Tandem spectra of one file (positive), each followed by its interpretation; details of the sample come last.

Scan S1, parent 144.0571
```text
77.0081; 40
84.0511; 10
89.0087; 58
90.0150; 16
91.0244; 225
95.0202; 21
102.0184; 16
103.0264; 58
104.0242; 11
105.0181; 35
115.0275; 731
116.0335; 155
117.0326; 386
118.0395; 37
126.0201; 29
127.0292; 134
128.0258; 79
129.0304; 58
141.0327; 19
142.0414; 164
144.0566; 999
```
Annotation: Losses from the precursor: NH3 to 127.0292. By mass alone: 118.0395 C6H4N3+. RT 72 s.

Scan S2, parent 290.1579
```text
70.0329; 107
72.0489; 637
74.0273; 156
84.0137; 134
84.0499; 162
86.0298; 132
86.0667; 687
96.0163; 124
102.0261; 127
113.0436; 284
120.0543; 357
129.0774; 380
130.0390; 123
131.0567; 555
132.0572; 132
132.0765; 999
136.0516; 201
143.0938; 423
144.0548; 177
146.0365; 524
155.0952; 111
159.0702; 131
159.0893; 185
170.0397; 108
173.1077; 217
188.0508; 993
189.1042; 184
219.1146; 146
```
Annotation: No confident match or formula. RT 69 s.

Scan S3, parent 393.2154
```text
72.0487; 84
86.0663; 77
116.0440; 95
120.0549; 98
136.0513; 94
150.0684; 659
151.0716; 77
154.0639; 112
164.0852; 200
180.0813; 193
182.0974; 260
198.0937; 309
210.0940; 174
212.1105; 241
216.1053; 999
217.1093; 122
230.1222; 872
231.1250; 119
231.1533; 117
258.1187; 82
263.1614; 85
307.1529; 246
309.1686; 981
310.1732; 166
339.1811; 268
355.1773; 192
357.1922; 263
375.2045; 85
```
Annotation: Losses from the precursor: 2 H2O to 357.1922. By mass alone: 120.0549 C6H6N3+. RT 76 s.

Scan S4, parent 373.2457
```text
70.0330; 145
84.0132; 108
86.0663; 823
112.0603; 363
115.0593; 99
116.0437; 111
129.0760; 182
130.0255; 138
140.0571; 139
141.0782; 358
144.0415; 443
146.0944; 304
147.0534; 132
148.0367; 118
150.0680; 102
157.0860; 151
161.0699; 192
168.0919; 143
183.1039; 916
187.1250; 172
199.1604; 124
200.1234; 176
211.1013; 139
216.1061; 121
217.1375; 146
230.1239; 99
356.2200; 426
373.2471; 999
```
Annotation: By mass alone: 157.0860 C8H13O3+. RT 75 s.

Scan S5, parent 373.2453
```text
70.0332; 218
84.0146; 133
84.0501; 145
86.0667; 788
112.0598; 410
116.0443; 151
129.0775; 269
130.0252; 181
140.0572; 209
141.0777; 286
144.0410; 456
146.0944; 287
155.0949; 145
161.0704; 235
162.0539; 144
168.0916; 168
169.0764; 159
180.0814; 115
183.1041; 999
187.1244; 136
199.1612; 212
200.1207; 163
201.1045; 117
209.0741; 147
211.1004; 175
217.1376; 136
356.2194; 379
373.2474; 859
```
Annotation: Not annotated. RT 76 s.

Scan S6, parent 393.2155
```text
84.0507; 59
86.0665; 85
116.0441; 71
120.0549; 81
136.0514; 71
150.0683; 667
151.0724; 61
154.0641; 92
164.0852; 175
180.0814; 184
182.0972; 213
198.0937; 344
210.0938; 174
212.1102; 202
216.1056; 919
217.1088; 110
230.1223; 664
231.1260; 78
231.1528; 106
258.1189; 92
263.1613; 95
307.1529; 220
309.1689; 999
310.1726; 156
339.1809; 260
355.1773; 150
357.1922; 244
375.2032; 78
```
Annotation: Losses from the precursor: 2 H2O to 357.1922. By mass alone: 120.0549 C6H6N3+. RT 79 s.

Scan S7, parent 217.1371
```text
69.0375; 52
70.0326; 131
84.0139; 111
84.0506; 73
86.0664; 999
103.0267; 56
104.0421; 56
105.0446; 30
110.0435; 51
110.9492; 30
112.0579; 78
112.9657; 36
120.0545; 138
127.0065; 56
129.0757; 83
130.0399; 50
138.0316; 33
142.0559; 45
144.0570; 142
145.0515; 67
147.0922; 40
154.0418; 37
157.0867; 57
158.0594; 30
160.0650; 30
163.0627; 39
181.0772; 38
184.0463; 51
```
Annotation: Unassigned. RT 72 s.

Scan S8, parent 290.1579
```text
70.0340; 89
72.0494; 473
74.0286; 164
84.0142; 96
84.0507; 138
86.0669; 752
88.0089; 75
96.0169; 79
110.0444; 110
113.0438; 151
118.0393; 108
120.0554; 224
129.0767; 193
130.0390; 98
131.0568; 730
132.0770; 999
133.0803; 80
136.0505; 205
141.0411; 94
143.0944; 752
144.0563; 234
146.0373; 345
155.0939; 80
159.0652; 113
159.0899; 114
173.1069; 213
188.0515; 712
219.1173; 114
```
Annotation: By mass alone: 120.0554 C6H6N3+. RT 65 s.

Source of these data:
Source: Tricholoma portentosum
Instrument: impact HD
Extract: methanol
Setting: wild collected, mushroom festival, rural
Material: mushroom fruiting body tissue
Title: Mount Pisgah Mushrooms 2019 Samples
